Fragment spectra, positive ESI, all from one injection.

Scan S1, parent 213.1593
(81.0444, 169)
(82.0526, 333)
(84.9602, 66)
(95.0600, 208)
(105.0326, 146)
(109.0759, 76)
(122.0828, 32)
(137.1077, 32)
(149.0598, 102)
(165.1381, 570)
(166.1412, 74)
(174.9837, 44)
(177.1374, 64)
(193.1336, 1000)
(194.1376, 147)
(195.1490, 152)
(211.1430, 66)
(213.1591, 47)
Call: Neutral losses: H2O to 195.1490. Fragments: 165.1381 C10H17N2+, 95.0600 C5H7N2+. C11H21N2O2+; most likely C11H20N2O2 as [M+H]+. No structure assigned. Eluted at 2.1 min.

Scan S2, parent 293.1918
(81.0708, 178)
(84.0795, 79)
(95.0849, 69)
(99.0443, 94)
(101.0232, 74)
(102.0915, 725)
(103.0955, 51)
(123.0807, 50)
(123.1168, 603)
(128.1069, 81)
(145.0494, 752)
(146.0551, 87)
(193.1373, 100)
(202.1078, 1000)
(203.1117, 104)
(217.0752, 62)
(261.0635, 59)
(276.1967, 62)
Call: Low-mass fragments fit 84.0795 C5H10N+, 81.0708 C6H9+. Eluted at 2.6 min.

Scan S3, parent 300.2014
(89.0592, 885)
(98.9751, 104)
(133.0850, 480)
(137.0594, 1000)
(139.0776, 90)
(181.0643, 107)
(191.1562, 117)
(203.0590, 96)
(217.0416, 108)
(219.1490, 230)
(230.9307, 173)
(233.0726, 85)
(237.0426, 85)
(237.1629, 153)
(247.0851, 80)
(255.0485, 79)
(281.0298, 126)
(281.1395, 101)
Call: Composition C12H30NO7+; not identified further. A better scan would help confirm this. Eluted at 2.1 min.

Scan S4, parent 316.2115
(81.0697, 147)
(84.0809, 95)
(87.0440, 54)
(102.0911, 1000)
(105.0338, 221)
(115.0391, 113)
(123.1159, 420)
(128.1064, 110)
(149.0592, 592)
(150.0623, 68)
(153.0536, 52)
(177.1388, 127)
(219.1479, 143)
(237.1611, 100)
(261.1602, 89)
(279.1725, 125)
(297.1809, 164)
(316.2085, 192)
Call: Fragments: 149.0592 C9H9O2+, 102.0911 C5H12NO+. C16H30NO5+; most likely C16H29NO5 as [M+H]+. No structure assigned. Class: Fatty Acyls. Eluted at 2.1 min.
Candidates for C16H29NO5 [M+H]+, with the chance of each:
0.21 COC(=O)CCC(=O)OCCN1C(C)(C)CC(O)CC1(C)C
0.06 COC(=O)CCC(=O)OC1CC(C)(C)N(CCO)C(C)(C)C1 (in silico)
0.73 something else

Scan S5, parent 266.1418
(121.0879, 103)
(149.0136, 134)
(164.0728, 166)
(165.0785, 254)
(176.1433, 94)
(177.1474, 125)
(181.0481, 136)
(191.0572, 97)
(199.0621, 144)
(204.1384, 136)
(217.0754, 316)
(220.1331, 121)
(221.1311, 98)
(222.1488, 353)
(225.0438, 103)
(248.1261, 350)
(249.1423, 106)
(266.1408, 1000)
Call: Tentative composition C14H20NO4+. A better scan would help confirm this. Eluted at 2.3 min.

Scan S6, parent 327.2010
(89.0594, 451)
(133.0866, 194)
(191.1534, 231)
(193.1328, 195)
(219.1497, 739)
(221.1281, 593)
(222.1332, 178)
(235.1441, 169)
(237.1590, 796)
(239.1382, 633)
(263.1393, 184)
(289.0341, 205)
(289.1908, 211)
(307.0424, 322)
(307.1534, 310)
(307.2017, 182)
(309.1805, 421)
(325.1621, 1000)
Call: Tentative composition C14H31O8+. Much of the strong signal is not assigned to this ion. Eluted at 2.6 min.

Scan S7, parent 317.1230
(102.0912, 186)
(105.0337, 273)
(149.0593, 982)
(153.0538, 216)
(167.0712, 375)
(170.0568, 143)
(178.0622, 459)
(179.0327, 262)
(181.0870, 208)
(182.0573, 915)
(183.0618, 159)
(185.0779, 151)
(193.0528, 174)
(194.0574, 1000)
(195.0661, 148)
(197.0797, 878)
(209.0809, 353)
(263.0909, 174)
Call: Neutral losses: 3 H2O to 263.0909, C5H8O4 to 185.0779. C14H21O8+; most likely C14H20O8 as [M+H]+. No structure assigned. A better scan would help confirm this. Eluted at 2.5 min.

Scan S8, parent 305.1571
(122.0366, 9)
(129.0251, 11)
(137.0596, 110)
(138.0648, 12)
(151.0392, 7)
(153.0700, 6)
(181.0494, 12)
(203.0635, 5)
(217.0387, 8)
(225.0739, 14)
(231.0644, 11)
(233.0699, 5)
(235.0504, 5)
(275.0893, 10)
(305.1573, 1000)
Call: [M+Na]+ of C12H26O7, probably Hexaethylene glycol, OCCOCCOCCOCCOCCOCCO. Another ion of the same compound would help confirm this. Eluted at 2.0 min.

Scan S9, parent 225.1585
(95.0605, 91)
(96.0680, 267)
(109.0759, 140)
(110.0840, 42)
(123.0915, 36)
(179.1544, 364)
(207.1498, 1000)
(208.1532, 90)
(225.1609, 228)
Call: Neutral losses: CH2O2 to 179.1544. [M+H]+ of C12H20N2O2; best candidate, uncertain: 8-(1-methylimidazol-2-yl)octanoic acid, Cn1ccnc1CCCCCCCC(=O)O. Class: Fatty Acyls. Eluted at 2.7 min.
Candidates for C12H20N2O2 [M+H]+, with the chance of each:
0.50 8-(1-methylimidazol-2-yl)octanoic acid, Cn1ccnc1CCCCCCCC(=O)O
0.50 something else

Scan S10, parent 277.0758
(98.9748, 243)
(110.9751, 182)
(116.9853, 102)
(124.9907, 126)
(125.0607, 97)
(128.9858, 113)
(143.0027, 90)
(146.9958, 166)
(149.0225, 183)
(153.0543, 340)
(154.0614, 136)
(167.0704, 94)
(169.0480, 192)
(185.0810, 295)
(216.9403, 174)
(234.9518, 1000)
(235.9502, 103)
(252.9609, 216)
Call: Composition C12H13N4O2S+; not identified further. A better scan would help confirm this. Much of the strong signal is not assigned to this ion. Eluted at 2.4 min.

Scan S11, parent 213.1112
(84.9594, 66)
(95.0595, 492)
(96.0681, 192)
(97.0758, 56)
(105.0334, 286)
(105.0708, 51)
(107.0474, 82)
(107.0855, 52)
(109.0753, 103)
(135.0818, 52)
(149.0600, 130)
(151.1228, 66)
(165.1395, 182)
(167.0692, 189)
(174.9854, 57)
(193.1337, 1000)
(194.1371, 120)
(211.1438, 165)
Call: Neutral losses: C2H6O to 167.0692. Tentative composition C11H17O4+. A better scan would help confirm this. Much of the strong signal is not assigned to this ion. Eluted at 2.5 min.

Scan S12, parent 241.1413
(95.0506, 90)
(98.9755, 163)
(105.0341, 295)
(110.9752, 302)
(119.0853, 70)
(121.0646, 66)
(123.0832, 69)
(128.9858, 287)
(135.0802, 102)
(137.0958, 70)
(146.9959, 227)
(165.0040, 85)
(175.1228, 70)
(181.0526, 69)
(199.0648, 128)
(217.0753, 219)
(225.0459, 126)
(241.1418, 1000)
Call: No annotation. Eluted at 2.6 min.

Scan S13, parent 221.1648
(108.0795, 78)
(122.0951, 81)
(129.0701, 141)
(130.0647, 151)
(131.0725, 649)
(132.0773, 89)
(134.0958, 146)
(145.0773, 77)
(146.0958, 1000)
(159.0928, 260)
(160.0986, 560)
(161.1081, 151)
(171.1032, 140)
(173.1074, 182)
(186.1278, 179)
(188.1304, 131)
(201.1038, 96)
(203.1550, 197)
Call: Neutral losses: H2O to 203.1550, H2O + NH3 to 186.1278. C13H21N2O+; most likely C13H20N2O as [M+H]+. No structure assigned. Eluted at 2.0 min.

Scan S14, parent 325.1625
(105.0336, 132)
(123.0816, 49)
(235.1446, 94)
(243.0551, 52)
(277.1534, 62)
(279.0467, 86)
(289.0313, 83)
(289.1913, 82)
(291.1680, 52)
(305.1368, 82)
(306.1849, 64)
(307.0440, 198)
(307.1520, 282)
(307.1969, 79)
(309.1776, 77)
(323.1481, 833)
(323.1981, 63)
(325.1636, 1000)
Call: Neutral losses: H2O to 307.1520. Tentative composition C17H25O6+. The call may need more than this one scan. Eluted at 2.7 min.

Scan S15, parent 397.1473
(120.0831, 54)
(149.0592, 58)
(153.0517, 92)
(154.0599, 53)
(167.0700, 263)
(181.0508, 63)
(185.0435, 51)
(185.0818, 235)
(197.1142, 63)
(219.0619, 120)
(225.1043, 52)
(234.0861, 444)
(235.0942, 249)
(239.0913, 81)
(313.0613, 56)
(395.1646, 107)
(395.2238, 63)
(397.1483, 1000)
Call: Neutral losses: C6H10O5 to 235.0942. C17H26NaO9+; most likely C17H26O9 as [M+Na]+. No structure assigned. A better scan would help confirm this. Eluted at 2.5 min.
Candidates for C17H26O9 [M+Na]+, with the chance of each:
0.17 Dihydrosyringin, COc1cc(CCCO)cc(OC)c1OC1OC(CO)C(O)C(O)C1O
0.83 something else

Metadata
Organism: Homo sapiens
Mass spectrometer: impact
Material: Urine
Method: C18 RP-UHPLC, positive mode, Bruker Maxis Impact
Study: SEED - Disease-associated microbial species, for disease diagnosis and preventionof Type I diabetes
